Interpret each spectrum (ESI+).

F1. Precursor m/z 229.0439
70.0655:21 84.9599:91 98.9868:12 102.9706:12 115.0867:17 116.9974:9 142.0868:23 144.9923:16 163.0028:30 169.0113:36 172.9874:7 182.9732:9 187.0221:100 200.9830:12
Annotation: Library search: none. No confident formula. Observed at 0.3 min.

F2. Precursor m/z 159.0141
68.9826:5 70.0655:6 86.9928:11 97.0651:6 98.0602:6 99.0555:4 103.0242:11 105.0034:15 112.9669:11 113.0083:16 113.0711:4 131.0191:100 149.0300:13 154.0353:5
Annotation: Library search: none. No confident formula. Losses from the precursor: CO to 131.0191, CH2O2 to 113.0083. Observed at 0.3 min.

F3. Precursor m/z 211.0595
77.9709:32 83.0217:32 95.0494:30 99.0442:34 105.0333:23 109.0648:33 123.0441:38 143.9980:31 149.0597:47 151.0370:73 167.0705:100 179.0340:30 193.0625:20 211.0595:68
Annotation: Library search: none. No confident formula. Losses from the precursor: CH4O to 179.0340, CO2 to 167.0705. Fragments with one fitting formula: 167.0705 C9H11O3+, 123.0441 C7H7O2+, 109.0648 C7H9O+, 105.0333 C7H5O+, 99.0442 C5H7O2+, 95.0494 C6H7O+. Observed at 0.4 min.

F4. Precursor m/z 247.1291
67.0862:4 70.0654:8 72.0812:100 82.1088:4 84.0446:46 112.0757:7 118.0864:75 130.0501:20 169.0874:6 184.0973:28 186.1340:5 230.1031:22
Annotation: [M+H]+ of C10H18N2O5, probably gamma-glutamylvaline, CC(C)C(NC(=O)CCC(N)C(=O)O)C(=O)O. Class: Carboxylic acids and derivatives. Estimated probability 0.70. Observed at 0.4 min.
Ranked candidates for C10H18N2O5 [M+H]+: gamma-glutamylvaline, CC(C)C(NC(=O)CCC(N)C(=O)O)C(=O)O: 0.70 | 2-amino-5-[[(1S)-1-carboxybutyl]amino]-5-oxopentanoic acid, CCCC(NC(=O)CCC(N)C(=O)O)C(=O)O: 0.04 | none of these: 0.26
Peak assignments: m/z 70.0654 C4H8N+ (loss of C6H11NO5) | m/z 72.0812 C4H10N+ valine immonium | m/z 84.0446 C4H6NO+ (loss of C6H13NO4) | m/z 112.0757 C6H10NO+ (loss of C4H9NO4) | m/z 118.0864 C5H12NO2+ (loss of C5H7NO3) | m/z 130.0501 C5H8NO3+ (loss of C5H11NO2) | m/z 184.0973 C9H14NO3+ (loss of CH5NO2) | m/z 230.1031 C10H16NO5+ (loss of NH3)

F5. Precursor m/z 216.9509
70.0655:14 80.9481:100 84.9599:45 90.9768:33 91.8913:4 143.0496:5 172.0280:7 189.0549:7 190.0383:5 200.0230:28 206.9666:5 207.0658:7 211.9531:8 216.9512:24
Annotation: Likely inorganic or metal-containing ion. This scan alone may not settle the call. Estimated probability 0.78. Observed at 0.2 min.

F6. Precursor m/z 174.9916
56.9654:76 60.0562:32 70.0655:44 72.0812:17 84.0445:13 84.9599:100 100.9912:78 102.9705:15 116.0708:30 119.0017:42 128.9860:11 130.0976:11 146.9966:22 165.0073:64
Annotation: Reads as calcium adduct ion (CaC4H7O5+). Estimated probability 0.93. Observed at 0.3 min.

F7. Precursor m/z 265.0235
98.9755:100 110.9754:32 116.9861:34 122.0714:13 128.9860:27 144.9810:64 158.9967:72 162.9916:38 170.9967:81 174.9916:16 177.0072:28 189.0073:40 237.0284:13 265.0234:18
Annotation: Reads as calcium adduct ion (CaC7H13O8+). Estimated probability 0.97. Observed at 0.3 min.

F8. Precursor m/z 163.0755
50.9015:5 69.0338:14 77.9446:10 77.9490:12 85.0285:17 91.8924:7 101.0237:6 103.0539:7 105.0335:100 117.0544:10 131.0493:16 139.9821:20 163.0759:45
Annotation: C10H11O2+; most likely C10H10O2 as [M+H]+. No structure assigned. Estimated probability 0.87. Observed at 0.1 min.
Ranked candidates for C10H10O2 [M+H]+: Benzoylacetone, CC(=O)CC(=O)c1ccccc1: 0.37 | none of these: 0.63
Peak assignments: m/z 69.0338 C4H5O+ (loss of C6H6O) | m/z 85.0285 C4H5O2+ (loss of C6H6) | m/z 103.0539 C8H7+ (loss of C2H4O2) | m/z 105.0335 C7H5O+ (loss of C3H6O) | m/z 131.0493 C9H7O+ (loss of CH4O) | m/z 163.0759 C10H11O2+ (precursor)

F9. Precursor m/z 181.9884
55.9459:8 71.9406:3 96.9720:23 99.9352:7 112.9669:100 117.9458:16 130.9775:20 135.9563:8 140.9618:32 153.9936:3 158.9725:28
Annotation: Likely inorganic or metal-containing ion. Estimated probability 0.80. Observed at 0.2 min.

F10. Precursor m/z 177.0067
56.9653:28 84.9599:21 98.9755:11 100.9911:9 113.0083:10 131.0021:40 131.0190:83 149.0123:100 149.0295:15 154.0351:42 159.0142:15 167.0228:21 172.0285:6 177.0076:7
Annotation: Reads as calcium adduct ion (CaC4H9O5+). This scan alone may not settle the call. Estimated probability 0.95. Observed at 0.3 min.

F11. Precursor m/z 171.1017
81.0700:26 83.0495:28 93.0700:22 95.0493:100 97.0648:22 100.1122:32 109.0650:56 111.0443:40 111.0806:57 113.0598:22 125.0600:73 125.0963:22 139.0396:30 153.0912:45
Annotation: C9H15O3+; most likely C9H14O3 as [M+H]+. No structure assigned. Estimated probability 0.85. Observed at 0.4 min.
Peak assignments: m/z 81.0700 C6H9+ (loss of C3H6O3) | m/z 83.0495 C5H7O+ (loss of C4H8O2) | m/z 93.0700 C7H9+ (loss of C2H6O3) | m/z 95.0493 C6H7O+ (loss of C3H8O2) | m/z 97.0648 C6H9O+ (loss of C3H6O2) | m/z 109.0650 C7H9O+ (loss of C2H6O2) | m/z 111.0443 C6H7O2+ (loss of C3H8O) | m/z 111.0806 C7H11O+ (loss of C2H4O2) | m/z 113.0598 C6H9O2+ (loss of C3H6O) | m/z 125.0600 C7H9O2+ (loss of C2H6O) | m/z 125.0963 C8H13O+ (loss of CH2O2) | m/z 153.0912 C9H13O2+ (loss of H2O)

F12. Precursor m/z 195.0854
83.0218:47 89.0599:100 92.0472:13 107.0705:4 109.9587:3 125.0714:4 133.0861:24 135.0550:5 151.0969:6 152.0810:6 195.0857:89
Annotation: C6H12N4NaO2+; most likely C6H12N4O2 as [M+Na]+. No structure assigned. Estimated probability 0.72. Observed at 0.4 min.
Ranked candidates for C6H12N4O2 [M+Na]+: NC(=O)NC1CCCN1C(N)=O (in silico): 0.16 | Crotonylidene diurea, CC1CC(NC(N)=O)NC(=O)N1: 0.10 | none of these: 0.74
Peak assignments: m/z 89.0599 C4H9O2+ (loss of C2H3N4Na) | m/z 92.0472 C4H7NNa+ (loss of C2H5N3O2) | m/z 125.0714 C6H9N2O+ (loss of H3N2NaO) | m/z 195.0857 C6H12N4NaO2+ (precursor)

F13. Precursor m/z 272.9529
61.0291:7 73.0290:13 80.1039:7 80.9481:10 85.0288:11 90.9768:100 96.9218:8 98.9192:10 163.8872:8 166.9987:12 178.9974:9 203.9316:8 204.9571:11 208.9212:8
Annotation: Ion formula probably C6H7N2NaO3PS2+. Estimated probability 0.61. Observed at 0.2 min.

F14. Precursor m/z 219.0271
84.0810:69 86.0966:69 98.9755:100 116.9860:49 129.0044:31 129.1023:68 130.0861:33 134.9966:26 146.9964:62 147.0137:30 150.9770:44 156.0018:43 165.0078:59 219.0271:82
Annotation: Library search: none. No confident formula. Observed at 0.3 min.

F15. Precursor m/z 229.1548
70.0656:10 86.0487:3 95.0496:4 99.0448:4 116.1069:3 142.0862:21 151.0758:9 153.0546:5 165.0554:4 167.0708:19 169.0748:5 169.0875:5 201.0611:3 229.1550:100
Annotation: C11H21N2O3+; most likely C11H20N2O3 as [M+H]+. No structure assigned. Estimated probability 0.77. Observed at 0.4 min.
Peak assignments: m/z 70.0656 C4H8N+ (loss of C7H13NO3) | m/z 95.0496 C6H7O+ (loss of C5H14N2O2) | m/z 99.0448 C5H7O2+ (loss of C6H14N2O) | m/z 116.1069 C6H14NO+ (loss of C5H7NO2) | m/z 142.0862 C7H12NO2+ (loss of C4H9NO) | m/z 151.0758 C9H11O2+ (loss of C2H10N2O) | m/z 229.1550 C11H21N2O3+ (precursor)

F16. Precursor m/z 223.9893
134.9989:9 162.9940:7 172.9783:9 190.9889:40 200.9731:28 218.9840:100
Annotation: Likely metal adduct ion. Estimated probability 0.58. Observed at 0.2 min.

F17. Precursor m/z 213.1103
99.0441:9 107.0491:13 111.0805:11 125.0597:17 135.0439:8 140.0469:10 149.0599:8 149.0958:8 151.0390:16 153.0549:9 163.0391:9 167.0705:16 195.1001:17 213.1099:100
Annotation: Ion formula probably C9H18NaO4+. This scan alone may not settle the call. Observed at 0.6 min.

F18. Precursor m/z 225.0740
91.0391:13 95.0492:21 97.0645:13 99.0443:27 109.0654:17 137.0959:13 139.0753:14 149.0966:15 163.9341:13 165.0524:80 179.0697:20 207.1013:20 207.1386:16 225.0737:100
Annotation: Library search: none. Formula candidates: C9H14NaO5+ 0.11. Losses from the precursor: CH2O2 to 179.0697, C2H4O2 to 165.0524. Fragments with one fitting formula: 137.0959 C9H13O+, 109.0654 C7H9O+, 99.0443 C5H7O2+, 97.0645 C6H9O+, 95.0492 C6H7O+, 91.0391 C3H7O3+. Observed at 0.5 min.

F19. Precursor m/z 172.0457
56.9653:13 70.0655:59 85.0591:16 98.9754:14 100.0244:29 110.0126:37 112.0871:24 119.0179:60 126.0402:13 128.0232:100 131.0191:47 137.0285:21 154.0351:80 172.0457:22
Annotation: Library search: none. No confident formula. Losses from the precursor: H2O to 154.0351, CH2O2 to 126.0402. Observed at 0.3 min.

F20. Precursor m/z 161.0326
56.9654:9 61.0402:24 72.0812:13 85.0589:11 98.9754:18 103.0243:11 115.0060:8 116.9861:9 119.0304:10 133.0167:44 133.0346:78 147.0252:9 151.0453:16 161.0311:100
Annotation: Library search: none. No confident formula. Observed at 0.3 min.

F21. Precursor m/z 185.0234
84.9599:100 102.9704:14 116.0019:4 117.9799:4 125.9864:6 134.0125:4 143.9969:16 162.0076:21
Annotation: Reads as calcium adduct ion (CaC5H9N2O3+). Estimated probability 0.93. Observed at 0.2 min.

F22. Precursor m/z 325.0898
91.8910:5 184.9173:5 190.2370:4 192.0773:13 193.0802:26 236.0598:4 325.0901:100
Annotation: Composition C13H18NaO8+; not identified further. Another ion of the same compound would help confirm this. Observed at 0.5 min.

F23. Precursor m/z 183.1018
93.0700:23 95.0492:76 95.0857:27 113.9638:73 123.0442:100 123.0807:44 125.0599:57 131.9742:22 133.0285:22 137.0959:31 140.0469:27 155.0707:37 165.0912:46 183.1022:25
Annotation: C10H15O3+; most likely C10H14O3 as [M+H]+. No structure assigned. Estimated probability 0.80. Observed at 0.0 min.
Peak assignments: m/z 93.0700 C7H9+ (loss of C3H6O3) | m/z 95.0492 C6H7O+ (loss of C4H8O2) | m/z 95.0857 C7H11+ (loss of C3H4O3) | m/z 123.0442 C7H7O2+ (loss of C3H8O) | m/z 123.0807 C8H11O+ (loss of C2H4O2) | m/z 125.0599 C7H9O2+ (loss of C3H6O) | m/z 137.0959 C9H13O+ (loss of CH2O2) | m/z 140.0469 C7H8O3+• | m/z 155.0707 C8H11O3+ (loss of C2H4) | m/z 165.0912 C10H13O2+ (loss of H2O) | m/z 183.1022 C10H15O3+ (precursor)

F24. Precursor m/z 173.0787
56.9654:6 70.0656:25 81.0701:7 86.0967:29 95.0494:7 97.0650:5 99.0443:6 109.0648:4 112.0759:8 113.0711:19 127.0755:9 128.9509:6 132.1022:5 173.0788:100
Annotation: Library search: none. No confident formula. Fragments with one fitting formula: 113.0711 C5H9N2O+, 99.0443 C5H7O2+, 70.0656 C4H8N+. Observed at 0.4 min.

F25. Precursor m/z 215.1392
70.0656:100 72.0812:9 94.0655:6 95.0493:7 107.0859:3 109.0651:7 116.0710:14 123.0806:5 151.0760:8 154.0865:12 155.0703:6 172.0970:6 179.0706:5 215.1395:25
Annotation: C10H19N2O3+; most likely C10H18N2O3 as [M+H]+. No structure assigned. Estimated probability 0.95. Observed at 0.4 min.
Ranked candidates for C10H18N2O3 [M+H]+: H-Pro-Val-OH, CC(C)C(NC(=O)C1CCCN1)C(=O)O: 0.11 | none of these: 0.89
Peak assignments: m/z 70.0656 C4H8N+ (loss of C6H11NO3) | m/z 72.0812 C4H10N+ (loss of C6H9NO3) | m/z 94.0655 C6H8N+ (loss of C4H11NO3) | m/z 95.0493 C6H7O+ (loss of C4H12N2O2) | m/z 109.0651 C7H9O+ (loss of C3H10N2O2) | m/z 116.0710 C5H10NO2+ (loss of C5H9NO) | m/z 123.0806 C8H11O+ (loss of C2H8N2O2) | m/z 151.0760 C9H11O2+ (loss of CH8N2O) | m/z 154.0865 C8H12NO2+ (loss of C2H7NO) | m/z 155.0703 C8H11O3+ (loss of C2H8N2) | m/z 172.0970 C8H14NO3+ (loss of C2H5N) | m/z 215.1395 C10H19N2O3+ (precursor)

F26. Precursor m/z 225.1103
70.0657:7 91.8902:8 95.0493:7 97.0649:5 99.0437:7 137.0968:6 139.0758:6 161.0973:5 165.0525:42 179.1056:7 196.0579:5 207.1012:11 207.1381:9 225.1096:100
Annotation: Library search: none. No confident formula. Losses from the precursor: CH2O2 to 179.1056. Fragments with one fitting formula: 99.0437 C5H7O2+, 97.0649 C6H9O+, 70.0657 C4H8N+. Observed at 0.5 min.

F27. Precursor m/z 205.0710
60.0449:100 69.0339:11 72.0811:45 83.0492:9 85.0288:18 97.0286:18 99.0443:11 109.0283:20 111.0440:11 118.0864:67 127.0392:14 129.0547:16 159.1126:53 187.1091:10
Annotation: Composition C8H13O6+; not identified further. This scan alone may not settle the call. Much of the strong signal is not assigned to this ion. Observed at 0.4 min.

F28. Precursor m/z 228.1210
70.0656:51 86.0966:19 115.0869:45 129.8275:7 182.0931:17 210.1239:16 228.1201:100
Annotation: Ion formula probably C9H19NNaO4+. Another ion of the same compound would help confirm this. Observed at 0.5 min.

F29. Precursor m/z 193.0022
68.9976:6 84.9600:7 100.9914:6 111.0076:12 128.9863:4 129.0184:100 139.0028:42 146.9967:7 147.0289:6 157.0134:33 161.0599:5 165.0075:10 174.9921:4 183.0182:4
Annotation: Reads as calcium adduct ion (CaC4H9O6+). Estimated probability 0.63. Observed at 0.3 min.

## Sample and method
Species: Homo sapiens
Acquired on: Q Exactive
Material: skin swab
Project: Pharm vs Control Skin study
Accession: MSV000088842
